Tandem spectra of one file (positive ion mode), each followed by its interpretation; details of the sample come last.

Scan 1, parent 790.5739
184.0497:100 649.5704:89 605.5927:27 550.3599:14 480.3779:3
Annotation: Best ion formula, uncertain: C46H81NO7P+. Likely class: Glycerophospholipids. This scan alone may not settle the call. (p = 0.81). Eluted at 2371 s.

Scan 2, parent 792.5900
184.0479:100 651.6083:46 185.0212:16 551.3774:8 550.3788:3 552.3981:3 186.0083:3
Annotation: Best ion formula, uncertain: C46H83NO7P+. This scan alone may not settle the call. Eluted at 2392 s.

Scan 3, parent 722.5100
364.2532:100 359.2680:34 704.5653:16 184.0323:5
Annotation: Ion formula C41H73NO7P+; adduct and structure open. This scan alone may not settle the call. (p = 0.96). Eluted at 2377 s.

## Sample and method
Organism or sample type: Homo sapiens
Instrument: LTQ Orbitrap Velos
Study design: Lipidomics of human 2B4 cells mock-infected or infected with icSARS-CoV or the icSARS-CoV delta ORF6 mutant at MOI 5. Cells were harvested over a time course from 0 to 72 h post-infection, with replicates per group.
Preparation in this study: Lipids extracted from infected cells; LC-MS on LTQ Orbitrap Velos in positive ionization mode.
Material: cells
Time: 48 h post-infection
Dose: MOI 5
Method: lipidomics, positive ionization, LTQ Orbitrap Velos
Strain: 2B4
Treatment: icSARS-CoV infection
Project: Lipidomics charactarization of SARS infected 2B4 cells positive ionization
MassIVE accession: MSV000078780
